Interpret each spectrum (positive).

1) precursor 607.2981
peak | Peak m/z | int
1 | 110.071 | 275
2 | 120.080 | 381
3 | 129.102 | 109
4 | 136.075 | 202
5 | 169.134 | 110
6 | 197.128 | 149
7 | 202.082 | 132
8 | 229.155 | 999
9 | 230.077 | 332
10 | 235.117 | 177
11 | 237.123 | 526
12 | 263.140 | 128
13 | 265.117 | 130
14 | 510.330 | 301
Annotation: Low-mass fragments fit 136.075 C8H10NO+, 110.071 C5H8N3+. Eluted at 3.5 min.

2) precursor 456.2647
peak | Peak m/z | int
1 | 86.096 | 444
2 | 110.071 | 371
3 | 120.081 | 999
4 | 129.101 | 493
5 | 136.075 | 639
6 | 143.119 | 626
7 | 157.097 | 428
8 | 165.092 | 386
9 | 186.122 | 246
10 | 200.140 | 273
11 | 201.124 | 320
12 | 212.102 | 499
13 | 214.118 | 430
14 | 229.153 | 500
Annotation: Low-mass fragments fit 157.097 C7H13N2O2+, 136.075 C8H10NO+, 86.096 C5H12N+. Eluted at 3.4 min.

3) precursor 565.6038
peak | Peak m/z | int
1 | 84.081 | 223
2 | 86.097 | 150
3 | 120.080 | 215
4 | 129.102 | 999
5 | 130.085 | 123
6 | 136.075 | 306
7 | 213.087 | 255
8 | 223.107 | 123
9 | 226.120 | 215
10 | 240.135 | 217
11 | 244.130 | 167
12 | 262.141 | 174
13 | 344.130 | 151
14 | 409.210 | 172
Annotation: Low-mass fragments fit 136.075 C8H10NO+, 84.081 C5H10N+. Eluted at 3.3 min.

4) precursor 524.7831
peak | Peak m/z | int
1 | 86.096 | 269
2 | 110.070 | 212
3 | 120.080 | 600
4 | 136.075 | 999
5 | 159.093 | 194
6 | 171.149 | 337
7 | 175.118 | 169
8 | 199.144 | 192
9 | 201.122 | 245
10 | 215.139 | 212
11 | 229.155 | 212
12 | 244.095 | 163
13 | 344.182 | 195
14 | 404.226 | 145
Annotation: Low-mass fragments fit 171.149 C9H19N2O+, 86.096 C5H12N+. Eluted at 3.4 min.

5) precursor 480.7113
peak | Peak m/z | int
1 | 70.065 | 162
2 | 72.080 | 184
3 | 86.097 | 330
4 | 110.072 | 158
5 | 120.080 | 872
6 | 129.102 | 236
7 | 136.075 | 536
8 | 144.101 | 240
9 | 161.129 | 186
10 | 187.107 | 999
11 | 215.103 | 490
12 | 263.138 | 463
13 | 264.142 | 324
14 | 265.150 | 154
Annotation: Low-mass fragments fit 144.101 C7H14NO2+, 136.075 C8H10NO+, 72.080 C4H10N+, 70.065 C4H8N+. Eluted at 3.3 min.

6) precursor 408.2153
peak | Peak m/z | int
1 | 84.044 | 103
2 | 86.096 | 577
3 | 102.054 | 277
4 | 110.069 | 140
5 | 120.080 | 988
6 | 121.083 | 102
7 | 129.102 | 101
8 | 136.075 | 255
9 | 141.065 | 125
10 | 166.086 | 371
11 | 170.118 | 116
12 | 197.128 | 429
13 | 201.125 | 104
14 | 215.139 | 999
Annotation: Tentatively Glu-Leu-Phe, CC(C)CC(NC(=O)C(N)CCC(=O)O)C(=O)NC(Cc1ccccc1)C(=O)O or a related isomer (C20H29N3O6, [M+H]+). Likely class: Polypeptides. Estimated probability 0.58. Eluted at 3.3 min.
Ranked candidates for C20H29N3O6 [M+H]+: Glu-Leu-Phe, CC(C)CC(NC(=O)C(N)CCC(=O)O)C(=O)NC(Cc1ccccc1)C(=O)O, p=58%; Glu-Ile-Phe, CCC(C)C(NC(=O)C(N)CCC(=O)O)C(=O)NC(Cc1ccccc1)C(=O)O, p=9%; something else, p=33%
Peak assignments: 84.044 = C4H6NO+; 86.096 = C5H12N+; 136.075 = C8H10NO+; 141.065 = C6H9N2O2+; 166.086 = C9H12NO2+; 170.118 = C9H16NO2+; 197.128 = C10H17N2O2+; 201.125 = C12H15N3+•; 215.139 = C10H19N2O3+

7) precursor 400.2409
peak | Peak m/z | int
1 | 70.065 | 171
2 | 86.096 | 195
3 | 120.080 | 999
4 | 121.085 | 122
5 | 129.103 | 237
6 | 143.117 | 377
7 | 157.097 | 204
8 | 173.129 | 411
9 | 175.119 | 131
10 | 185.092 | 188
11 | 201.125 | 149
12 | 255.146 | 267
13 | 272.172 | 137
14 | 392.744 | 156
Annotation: Low-mass fragments fit 157.097 C7H13N2O2+, 143.117 C7H15N2O+, 86.096 C5H12N+, 70.065 C4H8N+. Eluted at 3.4 min.

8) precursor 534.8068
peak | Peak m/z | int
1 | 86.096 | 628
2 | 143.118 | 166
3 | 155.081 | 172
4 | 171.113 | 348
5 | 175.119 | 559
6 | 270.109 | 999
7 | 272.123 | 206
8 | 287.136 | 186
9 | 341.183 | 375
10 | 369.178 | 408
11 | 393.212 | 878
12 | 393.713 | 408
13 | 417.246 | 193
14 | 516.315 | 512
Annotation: Low-mass fragments fit 155.081 C7H11N2O2+, 143.118 C7H15N2O+, 86.096 C5H12N+. Eluted at 3.5 min.

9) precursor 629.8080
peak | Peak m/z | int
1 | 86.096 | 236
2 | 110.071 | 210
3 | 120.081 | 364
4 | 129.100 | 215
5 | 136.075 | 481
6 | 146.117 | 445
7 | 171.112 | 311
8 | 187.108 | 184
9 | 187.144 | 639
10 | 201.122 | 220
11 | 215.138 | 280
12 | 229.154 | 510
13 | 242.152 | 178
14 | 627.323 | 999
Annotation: Low-mass fragments fit 171.112 C8H15N2O2+, 146.117 C7H16NO2+, 110.071 C5H8N3+, 86.096 C5H12N+. Eluted at 3.4 min.

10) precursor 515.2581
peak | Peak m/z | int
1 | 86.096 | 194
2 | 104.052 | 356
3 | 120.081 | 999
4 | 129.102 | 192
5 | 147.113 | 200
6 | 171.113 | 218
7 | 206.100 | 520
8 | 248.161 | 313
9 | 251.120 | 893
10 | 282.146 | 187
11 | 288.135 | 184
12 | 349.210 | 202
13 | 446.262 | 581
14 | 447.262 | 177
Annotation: Low-mass fragments fit 171.113 C8H15N2O2+, 86.096 C5H12N+. Eluted at 3.4 min.

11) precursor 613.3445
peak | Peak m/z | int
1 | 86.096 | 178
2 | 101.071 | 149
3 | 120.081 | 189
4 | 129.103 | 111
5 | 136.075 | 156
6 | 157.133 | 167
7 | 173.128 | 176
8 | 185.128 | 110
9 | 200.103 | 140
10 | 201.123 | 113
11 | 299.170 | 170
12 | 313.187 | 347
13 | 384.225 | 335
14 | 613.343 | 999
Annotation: Low-mass fragments fit 173.128 C8H17N2O2+, 157.133 C8H17N2O+, 136.075 C8H10NO+, 101.071 C4H9N2O+, 86.096 C5H12N+. Eluted at 3.4 min.

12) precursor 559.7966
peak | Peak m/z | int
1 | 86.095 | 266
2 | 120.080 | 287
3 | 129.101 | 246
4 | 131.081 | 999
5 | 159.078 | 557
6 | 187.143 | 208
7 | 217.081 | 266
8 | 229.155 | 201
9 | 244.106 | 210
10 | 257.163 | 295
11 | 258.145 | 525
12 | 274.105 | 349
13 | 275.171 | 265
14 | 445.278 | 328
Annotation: Low-mass fragments fit 131.081 C5H11N2O2+. Eluted at 3.4 min.

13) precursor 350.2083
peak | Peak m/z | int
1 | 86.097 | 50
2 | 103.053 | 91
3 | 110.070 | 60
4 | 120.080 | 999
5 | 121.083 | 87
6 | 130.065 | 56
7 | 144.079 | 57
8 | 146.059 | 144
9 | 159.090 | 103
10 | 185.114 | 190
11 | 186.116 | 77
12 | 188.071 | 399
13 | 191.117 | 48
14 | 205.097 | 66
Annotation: Tentatively Ala-Phe-Leu, CC(C)CC(NC(=O)C(Cc1ccccc1)NC(=O)C(C)N)C(=O)O or a related isomer (C18H27N3O4, [M+H]+). Estimated probability 0.52. Eluted at 3.3 min.
Ranked candidates for C18H27N3O4 [M+H]+: Ala-Phe-Leu, CC(C)CC(NC(=O)C(Cc1ccccc1)NC(=O)C(C)N)C(=O)O, p=6%; Ala-Phe-Ile, CCC(C)C(NC(=O)C(Cc1ccccc1)NC(=O)C(C)N)C(=O)O, p=4%; something else, p=90%
Peak assignments: 86.097 = C5H12N+; 103.053 = C8H7+; 110.070 = C5H8N3+; 130.065 = C9H8N+; 144.079 = C10H10N+; 146.059 = C9H8NO+; 188.071 = C11H10NO2+; 191.117 = C11H15N2O+; 205.097 = C11H13N2O2+

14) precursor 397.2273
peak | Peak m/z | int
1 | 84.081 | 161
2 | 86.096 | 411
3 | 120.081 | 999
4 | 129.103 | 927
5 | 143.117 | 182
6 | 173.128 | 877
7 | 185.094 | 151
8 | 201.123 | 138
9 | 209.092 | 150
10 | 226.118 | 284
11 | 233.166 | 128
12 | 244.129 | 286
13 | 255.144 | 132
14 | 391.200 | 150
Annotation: Low-mass fragments fit 173.128 C8H17N2O2+, 86.096 C5H12N+, 84.081 C5H10N+. Eluted at 3.4 min.

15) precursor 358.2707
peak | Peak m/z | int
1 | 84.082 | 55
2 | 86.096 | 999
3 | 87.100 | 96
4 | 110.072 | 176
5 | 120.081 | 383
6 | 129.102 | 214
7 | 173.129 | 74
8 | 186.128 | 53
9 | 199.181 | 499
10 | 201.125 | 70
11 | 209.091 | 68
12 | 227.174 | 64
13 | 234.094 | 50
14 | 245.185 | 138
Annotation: Tentatively Leu-Leu-Ile, CCC(C)C(NC(=O)C(CC(C)C)NC(=O)C(N)CC(C)C)C(=O)O or a related isomer (C18H35N3O4, [M+H]+). Estimated probability 0.51. Eluted at 3.5 min.
Ranked candidates for C18H35N3O4 [M+H]+: Leu-leu-leu, CC(C)CC(N)C(=O)NC(CC(C)C)C(=O)NC(CC(C)C)C(=O)O, p=13%; Leu-Leu-Ile, CCC(C)C(NC(=O)C(CC(C)C)NC(=O)C(N)CC(C)C)C(=O)O, p=4%; Ile-Ile-Ile, CCC(C)C(N)C(=O)NC(C(=O)NC(C(=O)O)C(C)CC)C(C)CC, p=3%; something else, p=80%
Peak assignments: 84.082 = C5H10N+; 86.096 = C5H12N+; 110.072 = C5H8N3+; 186.128 = C13H16N+; 199.181 = C11H23N2O+; 227.174 = C12H23N2O2+; 245.185 = C12H25N2O3+

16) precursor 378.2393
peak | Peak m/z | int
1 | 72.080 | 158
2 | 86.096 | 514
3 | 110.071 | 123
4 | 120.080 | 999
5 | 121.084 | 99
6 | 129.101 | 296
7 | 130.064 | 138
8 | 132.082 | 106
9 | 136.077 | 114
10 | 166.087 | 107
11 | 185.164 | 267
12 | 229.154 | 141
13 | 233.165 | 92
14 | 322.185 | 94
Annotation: Tentatively Val-Phe-Ile, CCC(C)C(NC(=O)C(Cc1ccccc1)NC(=O)C(N)C(C)C)C(=O)O or a related isomer (C20H31N3O4, [M+H]+). Estimated probability 0.51. Eluted at 3.5 min.
Peak assignments: 72.080 = C4H10N+; 86.096 = C5H12N+; 110.071 = C5H8N3+; 185.164 = C10H21N2O+; 229.154 = C11H21N2O3+; 233.165 = C14H21N2O+

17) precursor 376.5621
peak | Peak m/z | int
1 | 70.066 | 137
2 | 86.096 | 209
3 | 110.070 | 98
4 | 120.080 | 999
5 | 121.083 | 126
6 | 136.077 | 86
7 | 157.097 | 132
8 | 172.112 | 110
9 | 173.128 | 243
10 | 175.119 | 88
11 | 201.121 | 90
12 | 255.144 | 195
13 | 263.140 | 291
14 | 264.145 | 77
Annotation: Low-mass fragments fit 172.112 C12H14N+, 86.096 C5H12N+. Eluted at 3.3 min.

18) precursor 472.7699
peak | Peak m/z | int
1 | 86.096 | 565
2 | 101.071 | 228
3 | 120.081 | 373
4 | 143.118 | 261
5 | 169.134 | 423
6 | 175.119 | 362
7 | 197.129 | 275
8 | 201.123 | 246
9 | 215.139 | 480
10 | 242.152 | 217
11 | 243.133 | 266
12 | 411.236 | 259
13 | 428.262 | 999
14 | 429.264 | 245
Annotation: Low-mass fragments fit 169.134 C9H17N2O+, 143.118 C7H15N2O+, 101.071 C4H9N2O+, 86.096 C5H12N+. Eluted at 3.4 min.

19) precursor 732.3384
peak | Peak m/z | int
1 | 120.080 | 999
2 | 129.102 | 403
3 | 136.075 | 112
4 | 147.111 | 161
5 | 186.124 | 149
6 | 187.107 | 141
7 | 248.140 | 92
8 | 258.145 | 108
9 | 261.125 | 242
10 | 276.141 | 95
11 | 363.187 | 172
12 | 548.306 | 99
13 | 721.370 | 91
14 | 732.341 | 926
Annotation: Low-mass fragments fit 136.075 C8H10NO+. Eluted at 3.4 min.

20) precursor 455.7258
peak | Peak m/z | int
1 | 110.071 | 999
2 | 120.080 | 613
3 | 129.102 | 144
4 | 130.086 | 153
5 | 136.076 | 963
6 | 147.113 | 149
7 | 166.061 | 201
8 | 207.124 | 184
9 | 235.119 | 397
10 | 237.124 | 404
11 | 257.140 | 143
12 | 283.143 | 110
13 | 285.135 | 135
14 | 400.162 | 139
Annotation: Low-mass fragments fit 147.113 C6H15N2O2+, 136.076 C8H10NO+, 130.086 C6H12NO2+, 110.071 C5H8N3+. Eluted at 3.5 min.

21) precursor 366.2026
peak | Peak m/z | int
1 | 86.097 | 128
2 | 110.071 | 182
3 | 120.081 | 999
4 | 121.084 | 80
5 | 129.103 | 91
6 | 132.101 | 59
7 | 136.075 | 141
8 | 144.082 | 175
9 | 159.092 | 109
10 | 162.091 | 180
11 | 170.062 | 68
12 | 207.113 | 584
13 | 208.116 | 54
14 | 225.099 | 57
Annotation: Likely formula C18H27N3O5 ([M+H]+, ion C18H28N3O5+). Likely class: Polypeptides. Estimated probability 0.96. Eluted at 3.3 min.
Ranked candidates for C18H27N3O5 [M+H]+: Ser-Phe-Leu, CC(C)CC(NC(=O)C(Cc1ccccc1)NC(=O)C(N)CO)C(=O)O, p=23%; Ser-Phe-Ile, CCC(C)C(NC(=O)C(Cc1ccccc1)NC(=O)C(N)CO)C(=O)O, p=15%; something else, p=62%
Peak assignments: 86.097 = C5H12N+; 110.071 = C5H8N3+; 132.101 = C6H14NO2+; 136.075 = C8H10NO+; 159.092 = C10H11N2+; 162.091 = C10H12NO+; 207.113 = C11H15N2O2+

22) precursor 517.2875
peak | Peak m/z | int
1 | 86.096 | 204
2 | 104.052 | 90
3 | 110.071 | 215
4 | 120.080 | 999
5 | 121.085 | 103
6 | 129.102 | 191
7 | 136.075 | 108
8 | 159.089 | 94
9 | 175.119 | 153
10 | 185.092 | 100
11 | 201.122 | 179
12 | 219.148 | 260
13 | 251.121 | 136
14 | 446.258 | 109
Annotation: Low-mass fragments fit 110.071 C5H8N3+, 86.096 C5H12N+. Eluted at 3.3 min.

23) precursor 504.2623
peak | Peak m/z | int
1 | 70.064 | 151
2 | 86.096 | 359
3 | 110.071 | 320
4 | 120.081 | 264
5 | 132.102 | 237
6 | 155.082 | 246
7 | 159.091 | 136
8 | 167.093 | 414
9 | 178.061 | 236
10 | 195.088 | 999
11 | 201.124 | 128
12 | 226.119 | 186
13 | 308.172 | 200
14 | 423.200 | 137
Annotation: Low-mass fragments fit 159.091 C10H11N2+, 132.102 C6H14NO2+, 86.096 C5H12N+. Eluted at 3.5 min.

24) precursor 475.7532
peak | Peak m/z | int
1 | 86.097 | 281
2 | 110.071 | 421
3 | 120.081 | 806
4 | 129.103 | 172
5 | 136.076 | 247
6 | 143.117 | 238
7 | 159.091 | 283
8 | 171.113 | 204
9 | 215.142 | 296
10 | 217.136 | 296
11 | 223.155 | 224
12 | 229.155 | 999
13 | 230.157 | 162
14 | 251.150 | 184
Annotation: Low-mass fragments fit 159.091 C10H11N2+, 143.117 C7H15N2O+, 110.071 C5H8N3+, 86.097 C5H12N+. Eluted at 3.5 min.

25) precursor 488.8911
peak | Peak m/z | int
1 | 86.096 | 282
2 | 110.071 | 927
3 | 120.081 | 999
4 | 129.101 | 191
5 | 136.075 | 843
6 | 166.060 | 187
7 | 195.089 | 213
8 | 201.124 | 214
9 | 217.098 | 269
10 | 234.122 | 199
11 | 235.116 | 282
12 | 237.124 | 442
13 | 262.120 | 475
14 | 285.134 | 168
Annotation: Low-mass fragments fit 166.060 C7H8N3O2+, 136.075 C8H10NO+, 110.071 C5H8N3+, 86.096 C5H12N+. Eluted at 3.5 min.

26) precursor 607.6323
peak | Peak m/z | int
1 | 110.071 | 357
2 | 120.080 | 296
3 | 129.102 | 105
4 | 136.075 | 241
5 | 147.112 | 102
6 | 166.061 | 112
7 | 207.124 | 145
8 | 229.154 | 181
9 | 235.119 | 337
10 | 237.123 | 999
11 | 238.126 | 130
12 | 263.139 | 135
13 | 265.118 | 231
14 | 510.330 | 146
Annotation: Low-mass fragments fit 147.112 C6H15N2O2+, 110.071 C5H8N3+. Eluted at 3.5 min.

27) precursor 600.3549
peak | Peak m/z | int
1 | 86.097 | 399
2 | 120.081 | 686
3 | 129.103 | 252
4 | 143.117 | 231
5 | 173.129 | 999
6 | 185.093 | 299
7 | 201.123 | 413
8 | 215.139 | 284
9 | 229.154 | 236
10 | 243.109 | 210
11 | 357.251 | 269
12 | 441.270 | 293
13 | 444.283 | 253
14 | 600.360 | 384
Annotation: Low-mass fragments fit 86.097 C5H12N+. Eluted at 3.5 min.

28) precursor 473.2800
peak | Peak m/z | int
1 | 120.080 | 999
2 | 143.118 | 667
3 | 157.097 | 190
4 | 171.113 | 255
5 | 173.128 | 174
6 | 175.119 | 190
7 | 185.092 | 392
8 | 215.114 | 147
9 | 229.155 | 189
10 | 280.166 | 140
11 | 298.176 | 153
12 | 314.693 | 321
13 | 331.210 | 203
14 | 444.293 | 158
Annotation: Likely formula C22H40N4O5S ([M+H]+, ion C22H41N4O5S+). A better scan would help confirm this. Estimated probability 0.80. Eluted at 3.5 min.
Peak assignments: 143.118 = C7H15N2O+; 157.097 = C7H13N2O2+; 171.113 = C8H15N2O2+; 173.128 = C8H17N2O2+; 175.119 = C6H15N4O2+; 185.092 = C8H13N2O3+; 215.114 = C8H15N4O3+; 229.155 = C11H21N2O3+; 280.166 = C16H24O4+•

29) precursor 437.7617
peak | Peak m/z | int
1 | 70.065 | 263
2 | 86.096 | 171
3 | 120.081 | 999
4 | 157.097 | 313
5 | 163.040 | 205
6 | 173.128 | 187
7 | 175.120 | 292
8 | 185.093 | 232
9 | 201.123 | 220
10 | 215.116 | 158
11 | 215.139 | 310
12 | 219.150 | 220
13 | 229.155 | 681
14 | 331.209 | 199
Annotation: Low-mass fragments fit 157.097 C7H13N2O2+, 86.096 C5H12N+, 70.065 C4H8N+. Eluted at 3.4 min.

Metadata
Organism: Mus musculus
Mass spectrometer: impact
Method: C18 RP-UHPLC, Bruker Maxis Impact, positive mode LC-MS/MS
Keywords: GNPS, Metabolomics, mus musculus
Repository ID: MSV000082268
